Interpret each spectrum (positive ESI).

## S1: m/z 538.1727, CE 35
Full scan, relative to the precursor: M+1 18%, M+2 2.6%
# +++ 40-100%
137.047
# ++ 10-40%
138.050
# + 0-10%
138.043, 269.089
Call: Composition C20H25N8O10+; not identified further. What was isolated is the M+1 isotope of that ion. (p = 0.97). It comes off at 3.9 min.

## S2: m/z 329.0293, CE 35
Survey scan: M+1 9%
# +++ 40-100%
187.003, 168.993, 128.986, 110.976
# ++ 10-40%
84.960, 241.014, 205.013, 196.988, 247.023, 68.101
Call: Reads as calcium adduct ion (CaC10H13N2O8+). A better scan would help confirm this. (p = 0.74). It comes off at 2.5 min.

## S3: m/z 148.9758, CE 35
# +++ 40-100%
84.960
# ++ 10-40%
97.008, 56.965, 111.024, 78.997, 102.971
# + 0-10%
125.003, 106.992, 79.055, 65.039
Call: Neutral losses: CH2O2 + H2O to 84.960. No formula scored well. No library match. The spectrum may be mixed. It comes off at 2.0 min.

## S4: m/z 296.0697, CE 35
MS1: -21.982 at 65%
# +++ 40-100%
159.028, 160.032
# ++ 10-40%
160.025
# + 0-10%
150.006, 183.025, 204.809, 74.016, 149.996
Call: Tentative composition C10H8N8NaO2+. What was isolated is the M+1 isotope of that ion. (p = 0.84). It comes off at 1.7 min.

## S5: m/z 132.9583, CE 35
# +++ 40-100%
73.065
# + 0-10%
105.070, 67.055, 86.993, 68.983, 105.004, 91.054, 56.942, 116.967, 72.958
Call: No formula scored well. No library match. The spectrum may be mixed. It comes off at 2.3 min.

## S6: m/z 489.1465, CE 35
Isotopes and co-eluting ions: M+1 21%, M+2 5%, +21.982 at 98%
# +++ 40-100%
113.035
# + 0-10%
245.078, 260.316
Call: Tentative composition C18H25N4O12+. (p = 0.59). It comes off at 2.4 min.
Peaks:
- 113.035 C4H5N2O2+
- 245.078 C9H13N2O6+

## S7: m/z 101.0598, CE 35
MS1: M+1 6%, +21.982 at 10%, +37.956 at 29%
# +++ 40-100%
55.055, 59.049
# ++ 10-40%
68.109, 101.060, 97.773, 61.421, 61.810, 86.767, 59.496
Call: Ion C5H9O2+, likely [M+H]+ of C5H8O2; structure open. A better scan would help confirm this. (p = 0.71). It comes off at 3.4 min.
Peaks:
- 55.055 C4H7+
- 59.049 C3H7O+
- 101.060 C5H9O2+ precursor
Candidates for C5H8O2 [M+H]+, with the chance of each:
- Acetylacetone, CC(=O)CC(C)=O (33%)
- CCC(=O)C(C)=O (21%)
- Allyl acetate, C=CCOC(C)=O (8%)
- not listed (38%)

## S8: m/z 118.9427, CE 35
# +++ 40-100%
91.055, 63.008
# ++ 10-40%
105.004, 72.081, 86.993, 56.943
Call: No formula scored well. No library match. It comes off at 2.6 min.

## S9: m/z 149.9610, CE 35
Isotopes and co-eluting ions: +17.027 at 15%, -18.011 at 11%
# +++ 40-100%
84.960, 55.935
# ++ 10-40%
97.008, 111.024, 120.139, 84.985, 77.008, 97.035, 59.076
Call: Likely inorganic or metal-containing ion. A better scan would help confirm this. (p = 0.78). It comes off at 2.0 min.

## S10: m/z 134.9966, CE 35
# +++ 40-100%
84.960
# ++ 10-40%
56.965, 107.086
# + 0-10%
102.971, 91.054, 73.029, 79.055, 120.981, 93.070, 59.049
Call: Reads as calcium adduct ion (CaC2H7O4+). (p = 0.78) The spectrum may be mixed. It comes off at 3.7 min.

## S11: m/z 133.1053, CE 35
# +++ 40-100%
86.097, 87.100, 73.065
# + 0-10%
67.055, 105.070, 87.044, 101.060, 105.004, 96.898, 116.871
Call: Ion C6H14NO2+, likely [M+H]+ of C6H13NO2; structure open. What was isolated is the M+1 isotope of that ion. (p = 0.92) The spectrum may be mixed. It comes off at 3.1 min.

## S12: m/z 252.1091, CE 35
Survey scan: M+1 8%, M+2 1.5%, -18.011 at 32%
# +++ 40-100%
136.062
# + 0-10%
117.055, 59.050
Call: Tentatively Deoxyadenosine, Nc1ncnc2c1ncn2C1CC(O)C(CO)O1 (C10H13N5O3, [M+H]+). (p = 0.56). It comes off at 3.8 min.
Peaks:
- 136.062 C5H6N5+
Candidates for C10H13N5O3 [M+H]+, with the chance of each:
- Deoxyadenosine, Nc1ncnc2c1ncn2C1CC(O)C(CO)O1 (56%)
- 5'-deoxyadenosine, CC1OC(n2cnc3c(N)ncnc32)C(O)C1O (5%)
- not listed (39%)

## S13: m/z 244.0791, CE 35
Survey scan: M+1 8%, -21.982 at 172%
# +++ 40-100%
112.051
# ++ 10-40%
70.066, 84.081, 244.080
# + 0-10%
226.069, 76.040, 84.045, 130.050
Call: Tentative composition C8H15NNaO6+. A better scan would help confirm this. It comes off at 0.8 min.

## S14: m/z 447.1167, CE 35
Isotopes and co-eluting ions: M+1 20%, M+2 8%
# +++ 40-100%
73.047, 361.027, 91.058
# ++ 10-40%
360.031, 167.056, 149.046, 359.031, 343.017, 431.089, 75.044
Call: Fragments with one fitting formula: 149.046 C5H9O5+, 75.044 C3H7O2+. No formula scored well. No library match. It comes off at 2.2 min.

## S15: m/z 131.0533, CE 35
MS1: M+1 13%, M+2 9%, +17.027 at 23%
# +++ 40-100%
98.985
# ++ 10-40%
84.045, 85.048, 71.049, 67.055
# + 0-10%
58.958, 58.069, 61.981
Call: Composition C5H8NO3+; not identified further. What was isolated is the M+1 isotope of that ion. It comes off at 0.8 min.

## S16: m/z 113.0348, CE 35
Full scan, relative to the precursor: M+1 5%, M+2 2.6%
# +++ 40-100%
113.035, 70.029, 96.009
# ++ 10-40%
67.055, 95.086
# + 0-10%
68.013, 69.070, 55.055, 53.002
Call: [M+H]+ of C4H4N2O2; probably Uracil, O=c1cc[nH]c(=O)[nH]1 or a near isomer. (p = 0.78). It comes off at 2.4 min.
Peaks:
- 53.002 C3HO+
- 68.013 C3H2NO+
- 70.029 C3H4NO+
- 96.009 C4H2NO2+
- 113.035 C4H5N2O2+ precursor
Candidates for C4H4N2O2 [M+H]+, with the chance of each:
- Uracil, O=c1cc[nH]c(=O)[nH]1 (39%)
- not listed (61%)

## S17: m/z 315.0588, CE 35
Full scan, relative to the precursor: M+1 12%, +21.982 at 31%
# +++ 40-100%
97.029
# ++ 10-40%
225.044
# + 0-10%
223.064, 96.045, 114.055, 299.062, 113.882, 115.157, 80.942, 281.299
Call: Tentatively .gamma.-Glutamyl-L-glutamic Acid, NC(CCC(=O)NC(CCC(=O)O)C(=O)O)C(=O)O (C10H16N2O7, [M+K]+). This ion alone may not settle the call. (p = 0.50). It comes off at 0.8 min.
Peaks:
- 96.045 C5H6NO+
- 97.029 C5H5O2+
- 114.055 C5H8NO2+

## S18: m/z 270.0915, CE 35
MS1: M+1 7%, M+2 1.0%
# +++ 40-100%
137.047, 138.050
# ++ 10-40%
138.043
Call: Composition C10H13N4O5+; not identified further. What was isolated is the M+1 isotope of that ion. (p = 0.94). It comes off at 3.9 min.

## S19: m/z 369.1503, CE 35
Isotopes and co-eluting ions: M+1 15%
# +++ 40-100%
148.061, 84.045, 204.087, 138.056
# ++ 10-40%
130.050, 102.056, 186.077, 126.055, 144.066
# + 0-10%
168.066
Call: Tentative composition C13H25N2O10+. (p = 0.50). It comes off at 0.8 min.
Peaks:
- 84.045 C4H6NO+
- 102.056 C4H8NO2+
- 126.055 C6H8NO2+
- 130.050 C5H8NO3+
- 138.056 C7H8NO2+
- 144.066 C6H10NO3+
- 148.061 C5H10NO4+
- 168.066 C8H10NO3+
- 186.077 C8H12NO4+
- 204.087 C8H14NO5+

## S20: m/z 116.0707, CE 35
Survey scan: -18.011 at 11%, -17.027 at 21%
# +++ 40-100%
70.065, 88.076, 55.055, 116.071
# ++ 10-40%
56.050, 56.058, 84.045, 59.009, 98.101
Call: Ion C5H10NO2+, likely [M+H]+ of C5H9NO2; structure open. (p = 0.82). It comes off at 1.5 min.
Peaks:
- 55.055 C4H7+
- 56.050 C3H6N+
- 70.065 C4H8N+
- 84.045 C4H6NO+
- 88.076 C4H10NO+
- 116.071 C5H10NO2+ precursor

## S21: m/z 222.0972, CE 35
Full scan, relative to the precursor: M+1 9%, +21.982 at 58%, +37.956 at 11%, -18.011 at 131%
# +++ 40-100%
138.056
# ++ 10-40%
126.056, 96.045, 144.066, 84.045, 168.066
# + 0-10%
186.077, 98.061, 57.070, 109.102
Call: [M+H]+ of C8H15NO6; probably N-acetylglucosamine, CC(=O)NC1C(O)OC(CO)C(O)C1O or a near isomer. (p = 0.72). It comes off at 0.8 min.
Peaks:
- 57.070 C4H9+
- 84.045 C4H6NO+
- 96.045 C5H6NO+
- 98.061 C5H8NO+
- 126.056 C6H8NO2+
- 138.056 C7H8NO2+
- 144.066 C6H10NO3+
- 168.066 C8H10NO3+
- 186.077 C8H12NO4+

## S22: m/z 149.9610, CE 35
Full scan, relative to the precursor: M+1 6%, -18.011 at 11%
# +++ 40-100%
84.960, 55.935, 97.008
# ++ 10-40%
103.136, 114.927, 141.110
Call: Likely inorganic or metal-containing ion. (p = 0.80). It comes off at 3.3 min.

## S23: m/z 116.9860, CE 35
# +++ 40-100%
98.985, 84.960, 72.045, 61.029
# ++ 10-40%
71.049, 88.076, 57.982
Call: Neutral losses: CH4O to 84.960. No formula scored well. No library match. The spectrum may be mixed. It comes off at 1.0 min.

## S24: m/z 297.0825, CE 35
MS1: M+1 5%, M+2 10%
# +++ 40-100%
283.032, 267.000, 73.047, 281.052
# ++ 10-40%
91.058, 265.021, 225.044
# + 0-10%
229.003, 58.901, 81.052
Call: No formula scored well. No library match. It comes off at 3.0 min.

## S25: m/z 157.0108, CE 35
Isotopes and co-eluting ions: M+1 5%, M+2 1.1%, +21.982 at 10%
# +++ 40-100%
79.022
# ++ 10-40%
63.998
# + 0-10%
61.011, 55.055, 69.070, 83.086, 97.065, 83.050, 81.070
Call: No formula scored well. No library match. It comes off at 1.0 min.

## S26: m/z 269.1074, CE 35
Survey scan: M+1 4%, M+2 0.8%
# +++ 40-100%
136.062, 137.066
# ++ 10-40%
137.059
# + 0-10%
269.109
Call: Ion C10H14N5O4+, likely [M+H]+ of C10H13N5O4; structure open. What was isolated is the M+1 isotope of that ion. (p = 0.71). It comes off at 3.6 min.

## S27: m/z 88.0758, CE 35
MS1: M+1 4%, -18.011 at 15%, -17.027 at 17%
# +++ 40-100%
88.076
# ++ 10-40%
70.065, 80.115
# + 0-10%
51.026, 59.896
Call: Ion C4H10NO+, likely [M+H]+ of C4H9NO; structure open. (p = 0.77). It comes off at 1.9 min.
Peaks:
- 70.065 C4H8N+
- 88.076 C4H10NO+ precursor
Candidates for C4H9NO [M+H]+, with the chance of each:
- 2-(1-Aziridinyl)ethanol, OCCN1CC1 (33%)
- (1-methylaziridin-2-yl)methanol, CN1CC1CO (5%)
- 2-aminobut-3-en-2-ol, C=CC(C)(N)O (5%)
- not listed (57%)

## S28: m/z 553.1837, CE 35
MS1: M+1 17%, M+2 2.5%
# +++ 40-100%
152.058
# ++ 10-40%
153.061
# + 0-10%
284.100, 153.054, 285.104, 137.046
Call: No formula scored well. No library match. It comes off at 3.9 min.

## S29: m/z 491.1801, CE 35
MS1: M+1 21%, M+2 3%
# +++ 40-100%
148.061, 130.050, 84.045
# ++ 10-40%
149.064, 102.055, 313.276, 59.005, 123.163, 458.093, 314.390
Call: Fragments with one fitting formula: 130.050 C5H8NO3+, 102.055 C4H8NO2+, 84.045 C4H6NO+. Possible markers: 84.045 (glutamate or glutamine fragment). No formula scored well. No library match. It comes off at 0.8 min.

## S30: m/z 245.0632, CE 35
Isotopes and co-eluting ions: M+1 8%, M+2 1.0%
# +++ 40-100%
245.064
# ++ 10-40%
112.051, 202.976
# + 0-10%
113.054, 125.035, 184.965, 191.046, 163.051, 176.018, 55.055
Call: Fragments with one fitting formula: 125.035 C5H5N2O2+, 112.051 C4H6N3O+, 55.055 C4H7+. No formula scored well. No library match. It comes off at 1.2 min.

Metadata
Source: Vibrio cholerae
Acquired on: Thermo Fusion Orbitrap
Sample metadata: material: bacterial cells; strain: N16961 background; method: rp pos
Project: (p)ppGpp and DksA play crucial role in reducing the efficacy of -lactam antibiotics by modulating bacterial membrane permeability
